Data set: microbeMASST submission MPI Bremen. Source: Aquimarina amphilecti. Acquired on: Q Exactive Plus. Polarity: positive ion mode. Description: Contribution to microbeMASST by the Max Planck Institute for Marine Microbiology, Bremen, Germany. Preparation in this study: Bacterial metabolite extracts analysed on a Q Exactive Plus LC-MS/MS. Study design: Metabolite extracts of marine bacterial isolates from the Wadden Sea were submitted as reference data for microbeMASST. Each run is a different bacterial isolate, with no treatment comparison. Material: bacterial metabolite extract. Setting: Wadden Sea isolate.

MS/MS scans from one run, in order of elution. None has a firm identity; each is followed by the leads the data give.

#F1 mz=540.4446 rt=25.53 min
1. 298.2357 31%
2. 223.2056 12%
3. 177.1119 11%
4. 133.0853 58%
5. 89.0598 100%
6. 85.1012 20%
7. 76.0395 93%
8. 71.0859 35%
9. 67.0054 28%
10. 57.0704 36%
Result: Ion formula probably C28H62NO8+. Estimated probability 0.77.
Peaks:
223.2056 C15H27O+
85.1012 C6H13+
71.0859 C5H11+
57.0704 C4H9+

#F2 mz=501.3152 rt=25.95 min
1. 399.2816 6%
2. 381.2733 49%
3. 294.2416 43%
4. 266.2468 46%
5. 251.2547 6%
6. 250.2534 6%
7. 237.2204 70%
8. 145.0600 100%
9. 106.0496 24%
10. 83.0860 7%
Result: C25H45N2O8+; most likely C25H44N2O8 as [M+H]+. No structure assigned. Estimated probability 0.76.
Peaks:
381.2733 C21H37N2O4+
294.2416 C18H32NO2+
266.2468 C17H32NO+
250.2534 C17H32N+
237.2204 C16H29O+
145.0600 C5H9N2O3+
106.0496 C3H8NO3+
83.0860 C6H11+

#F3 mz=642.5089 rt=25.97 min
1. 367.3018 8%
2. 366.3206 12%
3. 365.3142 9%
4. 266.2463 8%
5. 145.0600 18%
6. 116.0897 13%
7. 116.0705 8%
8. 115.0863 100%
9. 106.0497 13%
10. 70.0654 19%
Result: [M+H]+ of C36H68N2O7; a weak lead is Topostin D (D640), CCCCCCCCCCCCCC(CC(=O)NCC(=O)NC(CO)C(=O)O)OC(=O)CCCCCCCCCCCC(C)C or something close to it. Likely class: Carboxylic acids and derivatives. The selected precursor is its M+1 isotope peak. Estimated probability 0.52.

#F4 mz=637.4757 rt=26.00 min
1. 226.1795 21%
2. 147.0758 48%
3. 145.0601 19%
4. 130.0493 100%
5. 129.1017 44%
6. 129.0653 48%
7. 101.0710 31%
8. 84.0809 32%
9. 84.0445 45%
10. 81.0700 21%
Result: By mass alone: 147.0758 C5H11N2O3+, 145.0601 C5H9N2O3+, 130.0493 C5H8NO3+, 129.1017 C6H13N2O+, 129.0653 C5H9N2O2+, 101.0710 C4H9N2O+, 84.0809 C5H10N+, 84.0445 C4H6NO+, 81.0700 C6H9+.

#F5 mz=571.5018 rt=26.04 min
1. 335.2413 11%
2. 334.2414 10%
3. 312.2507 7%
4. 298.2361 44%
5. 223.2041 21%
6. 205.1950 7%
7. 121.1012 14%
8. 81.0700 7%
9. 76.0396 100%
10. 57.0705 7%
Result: [M+NH4]+ of C33H63NO5; a weak lead is CCCCCCCCCCCCCC(=O)OC(CCCCCCCCCCCC(C)C)CC(=O)NCC(=O)O or something close to it. Likely class: Carboxylic acids and derivatives. A better scan would help confirm this. Estimated probability 0.51.
Peaks:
298.2361 C17H32NO3+
205.1950 C15H25+
121.1012 C9H13+
81.0700 C6H9+
76.0396 C2H6NO2+
57.0705 C4H9+

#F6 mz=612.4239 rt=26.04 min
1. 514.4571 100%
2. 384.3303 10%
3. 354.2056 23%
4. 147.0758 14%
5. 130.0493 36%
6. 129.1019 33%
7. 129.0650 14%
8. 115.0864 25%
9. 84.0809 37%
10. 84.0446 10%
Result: By mass alone: 147.0758 C5H11N2O3+, 130.0493 C5H8NO3+, 129.1019 C6H13N2O+, 129.0650 C5H9N2O2+, 115.0864 C5H11N2O+, 84.0809 C5H10N+, 84.0446 C4H6NO+.

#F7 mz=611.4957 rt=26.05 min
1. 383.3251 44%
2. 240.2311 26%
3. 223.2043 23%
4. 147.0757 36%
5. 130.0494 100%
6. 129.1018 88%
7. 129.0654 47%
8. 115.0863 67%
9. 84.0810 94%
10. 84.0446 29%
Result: C35H67N2O6+; most likely C35H66N2O6 as [M+H]+. No structure assigned. Likely class: Carboxylic acids and derivatives. Estimated probability 0.77.
Peaks:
383.3251 C22H43N2O3+
240.2311 C15H30NO+
147.0757 C5H11N2O3+
130.0494 C5H8NO3+
129.1018 C6H13N2O+
129.0654 C5H9N2O2+
115.0863 C5H11N2O+
84.0810 C5H10N+
84.0446 C4H6NO+

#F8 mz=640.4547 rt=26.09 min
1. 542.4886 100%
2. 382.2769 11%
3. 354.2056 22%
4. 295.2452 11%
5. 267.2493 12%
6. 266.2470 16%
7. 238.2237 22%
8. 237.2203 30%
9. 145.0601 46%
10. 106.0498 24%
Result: By mass alone: 145.0601 C5H9N2O3+, 106.0498 C3H8NO3+.

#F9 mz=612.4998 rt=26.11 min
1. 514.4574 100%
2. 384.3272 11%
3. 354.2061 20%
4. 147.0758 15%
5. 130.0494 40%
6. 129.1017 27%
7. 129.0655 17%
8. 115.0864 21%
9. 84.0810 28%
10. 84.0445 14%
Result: Ion formula probably C35H67N2O6+. The selected precursor is its M+1 isotope peak. Estimated probability 0.73.

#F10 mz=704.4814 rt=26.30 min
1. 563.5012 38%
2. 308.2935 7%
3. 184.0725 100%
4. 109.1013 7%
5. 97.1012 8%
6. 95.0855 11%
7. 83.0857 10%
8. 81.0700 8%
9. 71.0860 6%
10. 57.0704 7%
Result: A weak lead: PS 31:0, C37H72NO10P, [M+H-H2O]+. Estimated probability 0.69.
Peaks:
563.5012 C36H67O4+
308.2935 C20H38NO+
184.0725 C5H15NO4P+
109.1013 C8H13+
97.1012 C7H13+
95.0855 C7H11+
83.0857 C6H11+
81.0700 C6H9+
71.0860 C5H11+
57.0704 C4H9+

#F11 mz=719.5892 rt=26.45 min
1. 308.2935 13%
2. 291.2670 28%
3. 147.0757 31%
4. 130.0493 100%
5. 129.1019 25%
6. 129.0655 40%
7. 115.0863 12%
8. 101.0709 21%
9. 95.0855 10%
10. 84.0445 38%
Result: Ion formula probably C43H79N2O6+. Estimated probability 0.69.
Chance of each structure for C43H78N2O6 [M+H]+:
CCCCCCCCC=CCCCCCCCC(=O)OC(CCCCCCCC=CCCCCCCCC)CC(=O)NC(CCC(N)=O)C(=O)O (in silico): 0.11
CCCCCCCCC=CCCCCCCCC(=O)OC(C=CCCCCCCCC)CCCCCCCCC(=O)NC(CCC(N)=O)C(=O)O (in silico): 0.03
CCCCCCC=CCCCCCCCC(=O)OC(CCCC=CCCCCCCCC)CCCCCCCC(=O)NC(CCC(N)=O)C(=O)O (in silico): 0.03
none of these: 0.83
Peaks:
308.2935 C20H38NO+
291.2670 C20H35O+
147.0757 C5H11N2O3+
130.0493 C5H8NO3+
129.1019 C6H13N2O+
129.0655 C5H9N2O2+
115.0863 C5H11N2O+
101.0709 C4H9N2O+
95.0855 C7H11+
84.0445 C4H6NO+

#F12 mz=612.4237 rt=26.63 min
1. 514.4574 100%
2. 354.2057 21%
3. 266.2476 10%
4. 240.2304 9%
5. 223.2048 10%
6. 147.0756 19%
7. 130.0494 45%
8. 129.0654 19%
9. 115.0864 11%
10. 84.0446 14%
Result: [M+Na]+ of C32H63NO6S; a weak lead is CC(C)CCCCCCCCCC=CC(O)C(CS(=O)(=O)O)NC(=O)C(O)CCCCCCCCCCC(C)C or something close to it. This ion alone may not settle the call. Estimated probability 0.50.
Peaks:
514.4574 C32H61NNaO2+ loss of H2O4S
354.2057 C17H33NNaO3S+
266.2476 C17H32NO+
223.2048 C15H27O+
130.0494 C5H8NO3+
84.0446 C4H6NO+

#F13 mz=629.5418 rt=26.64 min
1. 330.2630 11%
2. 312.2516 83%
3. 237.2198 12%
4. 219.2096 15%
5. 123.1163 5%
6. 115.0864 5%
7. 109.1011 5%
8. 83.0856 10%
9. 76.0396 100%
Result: Ranked ion formulas (unconfirmed): C36H73N2O6+ (score 0.34, explains 82%). By mass alone: 83.0856 C6H11+, 76.0396 C2H6NO2+.

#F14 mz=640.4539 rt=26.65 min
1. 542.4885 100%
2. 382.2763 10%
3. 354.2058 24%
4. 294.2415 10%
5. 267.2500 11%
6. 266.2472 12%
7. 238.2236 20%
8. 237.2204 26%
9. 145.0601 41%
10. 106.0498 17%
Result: By mass alone: 145.0601 C5H9N2O3+, 106.0498 C3H8NO3+.

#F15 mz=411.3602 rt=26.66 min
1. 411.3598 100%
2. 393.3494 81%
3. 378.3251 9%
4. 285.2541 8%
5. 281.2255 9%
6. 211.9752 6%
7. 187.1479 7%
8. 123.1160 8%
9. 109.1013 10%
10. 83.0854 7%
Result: The ion is C29H47O+. A better scan would help confirm this.

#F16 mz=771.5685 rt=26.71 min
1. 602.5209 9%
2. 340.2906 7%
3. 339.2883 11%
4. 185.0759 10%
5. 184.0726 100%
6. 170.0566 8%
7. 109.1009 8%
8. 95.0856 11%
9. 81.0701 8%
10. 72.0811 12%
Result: Likely the lipid PE 38:3 (C43H80NO8P, [M+H]+). The selected precursor is its M+1 isotope peak. Estimated probability 0.85.

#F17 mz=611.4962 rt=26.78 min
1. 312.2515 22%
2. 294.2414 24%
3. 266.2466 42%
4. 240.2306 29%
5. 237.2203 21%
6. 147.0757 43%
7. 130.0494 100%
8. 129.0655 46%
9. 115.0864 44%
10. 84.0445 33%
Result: C35H67N2O6+; most likely C35H66N2O6 as [M+H]+. No structure assigned. Likely class: Carboxylic acids and derivatives. Estimated probability 0.79.
Chance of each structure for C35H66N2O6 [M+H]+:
CC(C)CCCCCCCCCCCC(=O)OC(CCCCCCCCCC(C)C)CC(=O)NC(CCC(N)=O)C(=O)O (in silico): 0.08
CCCCCCCCCCCCCC(=O)OC(CCCCCCCCCCCCC)CC(=O)NC(CCC(N)=O)C(=O)O (in silico): 0.03
none of these: 0.89
Peaks:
294.2414 C18H32NO2+
266.2466 C17H32NO+
237.2203 C16H29O+
147.0757 C5H11N2O3+
130.0494 C5H8NO3+
129.0655 C5H9N2O2+
115.0864 C5H11N2O+
84.0445 C4H6NO+

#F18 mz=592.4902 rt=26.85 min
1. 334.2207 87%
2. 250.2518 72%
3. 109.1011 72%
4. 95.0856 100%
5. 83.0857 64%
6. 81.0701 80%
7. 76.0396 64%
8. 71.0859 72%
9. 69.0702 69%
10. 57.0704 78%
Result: Ion formula probably C36H66NO5+. Estimated probability 0.61.
Chance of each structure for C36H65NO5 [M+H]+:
CCCCCC=CCC=CCCCCCCCCCCCC(=O)OC(CCCCC)CCCCCC(=O)NCC(=O)O: 0.12
CCCCCC=CCC=CCCCCCCCCCC(=O)OC(CCCCCC)CCCCCCC(=O)NCC(=O)O: 0.10
CCCCCCC=CCC=CCCCCCCCCCC(=O)OC(CCCCCC)CCCCCC(=O)NCC(=O)O: 0.07
CCCCCC=CCC=CCCCCCCCC(=O)OC(CCCCCCCC)CCCCCCC(=O)NCC(=O)O: 0.07
CCCCCCC=CCC=CCCCCCCCC(=O)OC(CCCCCCC)CCCCCCC(=O)NCC(=O)O: 0.04
none of these: 0.60
Peaks:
250.2518 C17H32N+
109.1011 C8H13+
95.0856 C7H11+
83.0857 C6H11+
81.0701 C6H9+
76.0396 C2H6NO2+
71.0859 C5H11+
69.0702 C5H9+
57.0704 C4H9+

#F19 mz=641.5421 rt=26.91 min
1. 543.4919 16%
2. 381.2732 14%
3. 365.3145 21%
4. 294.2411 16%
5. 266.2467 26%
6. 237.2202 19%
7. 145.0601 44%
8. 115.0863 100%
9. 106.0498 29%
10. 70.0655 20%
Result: C37H73N2O6+; most likely C37H72N2O6 as [M+H]+. No structure assigned. Likely class: Carboxylic acids and derivatives. A better scan would help confirm this. Estimated probability 0.85.
Peaks:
365.3145 C22H41N2O2+
266.2467 C17H32NO+
237.2202 C16H29O+
145.0601 C5H9N2O3+
115.0863 C5H11N2O+
106.0498 C3H8NO3+
70.0655 C4H8N+

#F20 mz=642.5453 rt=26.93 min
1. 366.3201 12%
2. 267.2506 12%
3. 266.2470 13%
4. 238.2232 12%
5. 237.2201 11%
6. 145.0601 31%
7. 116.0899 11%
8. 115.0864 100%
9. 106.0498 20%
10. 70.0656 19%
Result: C37H73N2O6+; most likely C37H72N2O6 as [M+H]+. No structure assigned. The selected precursor is its M+1 isotope peak. Estimated probability 0.72.
